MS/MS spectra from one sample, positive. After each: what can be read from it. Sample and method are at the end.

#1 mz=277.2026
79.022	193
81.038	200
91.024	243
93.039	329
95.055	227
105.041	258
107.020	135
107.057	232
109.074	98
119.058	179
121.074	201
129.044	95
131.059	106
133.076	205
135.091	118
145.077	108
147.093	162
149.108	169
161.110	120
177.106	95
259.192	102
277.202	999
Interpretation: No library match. Formula: undetermined. Mass differences fit H2O to 259.192. Small ions: 135.091 C8H11N2+, 133.076 C8H9N2+. Elutes at 4.1 min.

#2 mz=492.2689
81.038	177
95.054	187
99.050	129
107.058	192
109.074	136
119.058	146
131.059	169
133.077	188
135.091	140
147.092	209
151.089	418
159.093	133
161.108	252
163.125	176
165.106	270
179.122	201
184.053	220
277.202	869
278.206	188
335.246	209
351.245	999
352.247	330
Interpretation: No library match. Formula: undetermined. Small ions: 147.092 C9H11N2+, 135.091 C8H11N2+. Elutes at 4.2 min.

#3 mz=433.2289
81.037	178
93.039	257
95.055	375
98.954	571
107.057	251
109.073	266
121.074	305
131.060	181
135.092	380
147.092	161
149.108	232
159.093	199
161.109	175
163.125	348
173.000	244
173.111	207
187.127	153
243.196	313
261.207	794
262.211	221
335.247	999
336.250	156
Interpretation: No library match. Formula: undetermined. Small ions: 147.092 C9H11N2+, 135.092 C8H11N2+, 131.060 C8H7N2+. Elutes at 4.3 min.

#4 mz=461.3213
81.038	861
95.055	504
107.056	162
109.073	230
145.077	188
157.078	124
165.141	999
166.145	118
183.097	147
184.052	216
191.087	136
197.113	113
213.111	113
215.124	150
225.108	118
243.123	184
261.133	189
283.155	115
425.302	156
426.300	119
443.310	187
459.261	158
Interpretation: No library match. Formula: undetermined. Mass differences fit H2O to 443.310. Elutes at 4.3 min.

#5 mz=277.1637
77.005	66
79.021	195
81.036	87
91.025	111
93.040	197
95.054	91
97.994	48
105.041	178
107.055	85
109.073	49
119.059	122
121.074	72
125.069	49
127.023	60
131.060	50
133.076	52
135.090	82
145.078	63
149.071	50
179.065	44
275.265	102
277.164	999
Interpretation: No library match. Formula: undetermined. Small ions: 131.060 C8H7N2+. Elutes at 4.3 min.

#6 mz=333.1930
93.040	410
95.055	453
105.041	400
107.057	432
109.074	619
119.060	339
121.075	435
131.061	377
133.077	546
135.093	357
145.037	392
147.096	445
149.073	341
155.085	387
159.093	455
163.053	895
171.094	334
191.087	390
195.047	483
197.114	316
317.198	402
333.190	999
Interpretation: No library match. Formula: undetermined. Small ions: 119.060 C7H7N2+. Elutes at 4.3 min.

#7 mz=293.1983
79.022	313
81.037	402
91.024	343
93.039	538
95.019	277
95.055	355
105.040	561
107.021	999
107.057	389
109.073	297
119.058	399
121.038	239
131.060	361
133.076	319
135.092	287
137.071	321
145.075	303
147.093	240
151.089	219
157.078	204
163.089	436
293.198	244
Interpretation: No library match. Formula: undetermined. Small ions: 145.075 C9H9N2+, 137.071 C7H9N2O+, 135.092 C8H11N2+, 133.076 C8H9N2+, 131.060 C8H7N2+. Elutes at 4.4 min.

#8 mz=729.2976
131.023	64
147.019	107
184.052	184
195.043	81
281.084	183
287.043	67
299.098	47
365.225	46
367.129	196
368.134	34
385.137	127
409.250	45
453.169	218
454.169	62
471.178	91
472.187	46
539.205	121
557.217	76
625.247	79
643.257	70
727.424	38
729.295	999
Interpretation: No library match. Formula candidates: C28H50N4O16P+ (score 0.10, explains 97%). Elutes at 4.4 min.

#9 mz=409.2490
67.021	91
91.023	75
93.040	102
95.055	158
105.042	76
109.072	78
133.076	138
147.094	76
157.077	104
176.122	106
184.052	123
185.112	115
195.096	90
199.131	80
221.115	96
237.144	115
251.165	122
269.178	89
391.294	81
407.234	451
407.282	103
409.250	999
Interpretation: Ion formula probably C25H33N2O3+. Elutes at 4.4 min.

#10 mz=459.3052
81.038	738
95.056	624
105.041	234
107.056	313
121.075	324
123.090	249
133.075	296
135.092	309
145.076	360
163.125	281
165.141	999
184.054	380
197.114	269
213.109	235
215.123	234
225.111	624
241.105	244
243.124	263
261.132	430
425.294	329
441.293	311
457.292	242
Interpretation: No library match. Formula: undetermined. Mass differences fit H2O to 441.293. Small ions: 145.076 C9H9N2+. Elutes at 4.5 min.

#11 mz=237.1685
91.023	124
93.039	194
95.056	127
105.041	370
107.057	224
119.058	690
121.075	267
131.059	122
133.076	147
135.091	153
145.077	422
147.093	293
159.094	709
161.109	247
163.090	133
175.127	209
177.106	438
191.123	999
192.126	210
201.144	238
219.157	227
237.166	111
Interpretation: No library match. Formula: undetermined. Mass differences fit H2O to 219.157. Small ions: 135.091 C8H11N2+. Elutes at 4.6 min.

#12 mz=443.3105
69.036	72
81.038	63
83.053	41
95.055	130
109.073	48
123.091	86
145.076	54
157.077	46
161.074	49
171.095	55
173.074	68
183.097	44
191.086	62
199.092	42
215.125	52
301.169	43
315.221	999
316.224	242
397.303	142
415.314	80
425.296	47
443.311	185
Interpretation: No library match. Formula: undetermined. Mass differences fit CH2O2 to 397.303. Small ions: 145.076 C9H9N2+. Elutes at 4.6 min.

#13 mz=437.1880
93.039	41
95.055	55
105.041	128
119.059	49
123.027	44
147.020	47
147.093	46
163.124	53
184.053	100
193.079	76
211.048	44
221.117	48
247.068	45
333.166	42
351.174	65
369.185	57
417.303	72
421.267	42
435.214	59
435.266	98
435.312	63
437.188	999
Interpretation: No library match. Formula: undetermined. Elutes at 4.6 min.

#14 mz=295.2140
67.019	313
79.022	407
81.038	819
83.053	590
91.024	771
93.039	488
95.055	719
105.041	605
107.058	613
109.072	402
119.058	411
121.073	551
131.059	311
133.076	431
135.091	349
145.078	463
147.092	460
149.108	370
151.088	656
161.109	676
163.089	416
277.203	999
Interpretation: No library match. Formula: undetermined. Mass differences fit H2O to 277.203. Small ions: 135.091 C8H11N2+, 133.076 C8H9N2+. Elutes at 4.6 min.

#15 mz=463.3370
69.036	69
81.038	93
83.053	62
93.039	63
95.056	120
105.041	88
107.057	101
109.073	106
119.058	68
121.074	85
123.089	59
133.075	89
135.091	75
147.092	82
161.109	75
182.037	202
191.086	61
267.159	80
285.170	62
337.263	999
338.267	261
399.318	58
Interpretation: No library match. Formula: undetermined. Small ions: 133.075 C8H9N2+. Elutes at 4.7 min.

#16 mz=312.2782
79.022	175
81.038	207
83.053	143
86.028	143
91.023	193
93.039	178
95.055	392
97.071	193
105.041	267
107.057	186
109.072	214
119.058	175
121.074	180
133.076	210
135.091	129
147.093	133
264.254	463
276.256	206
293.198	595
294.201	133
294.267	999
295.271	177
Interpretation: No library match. Formula: undetermined. Mass differences fit H2O to 294.267, 2 H2O to 276.256. Elutes at 4.8 min.

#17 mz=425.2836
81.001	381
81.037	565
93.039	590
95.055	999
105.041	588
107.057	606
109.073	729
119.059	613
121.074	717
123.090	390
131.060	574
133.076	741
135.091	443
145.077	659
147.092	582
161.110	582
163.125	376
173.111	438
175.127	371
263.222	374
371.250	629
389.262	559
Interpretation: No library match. Formula: undetermined. Mass differences fit 2 H2O to 389.262, 3 H2O to 371.250. Small ions: 135.091 C8H11N2+, 133.076 C8H9N2+, 131.060 C8H7N2+. Elutes at 4.9 min.

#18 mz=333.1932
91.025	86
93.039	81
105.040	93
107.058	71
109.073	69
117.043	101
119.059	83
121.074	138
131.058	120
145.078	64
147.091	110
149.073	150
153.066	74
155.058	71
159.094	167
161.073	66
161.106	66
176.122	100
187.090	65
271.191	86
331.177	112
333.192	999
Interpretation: Ion formula probably C17H25N4O3+. A better scan would help confirm this. Elutes at 4.9 min.

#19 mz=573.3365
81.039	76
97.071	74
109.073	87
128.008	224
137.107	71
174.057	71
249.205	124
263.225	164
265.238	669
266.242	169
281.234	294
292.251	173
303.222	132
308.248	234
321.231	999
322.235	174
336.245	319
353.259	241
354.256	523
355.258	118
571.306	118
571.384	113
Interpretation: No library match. Formula: undetermined. Small ions: 137.107 C8H13N2+. Elutes at 5.0 min.

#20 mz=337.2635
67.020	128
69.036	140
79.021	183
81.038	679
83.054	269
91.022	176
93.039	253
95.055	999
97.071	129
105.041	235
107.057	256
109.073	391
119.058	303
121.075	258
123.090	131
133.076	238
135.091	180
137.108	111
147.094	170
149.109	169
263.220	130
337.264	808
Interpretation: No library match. Formula: undetermined. Small ions: 135.091 C8H11N2+, 133.076 C8H9N2+. Elutes at 5.0 min.

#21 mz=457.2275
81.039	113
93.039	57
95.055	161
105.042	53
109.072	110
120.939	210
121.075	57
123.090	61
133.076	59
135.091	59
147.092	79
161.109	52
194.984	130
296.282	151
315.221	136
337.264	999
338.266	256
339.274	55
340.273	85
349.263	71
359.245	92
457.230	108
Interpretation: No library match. Formula: undetermined. Small ions: 147.092 C9H11N2+, 135.091 C8H11N2+, 133.076 C8H9N2+. Elutes at 5.0 min.

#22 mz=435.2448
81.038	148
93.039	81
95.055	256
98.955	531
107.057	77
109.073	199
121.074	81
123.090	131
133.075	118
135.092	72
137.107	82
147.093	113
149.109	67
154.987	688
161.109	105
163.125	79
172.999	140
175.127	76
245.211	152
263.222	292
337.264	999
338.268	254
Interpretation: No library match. Formula: undetermined. Small ions: 137.107 C8H13N2+, 135.092 C8H11N2+, 133.075 C8H9N2+. Elutes at 5.1 min.

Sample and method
Sample origin: Amanita pantherinoides
Instrument: impact HD
Extract: methanol
Material: mushroom fruiting body tissue
Setting: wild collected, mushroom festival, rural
Data set: Mount Pisgah Mushrooms 2019 Samples
MassIVE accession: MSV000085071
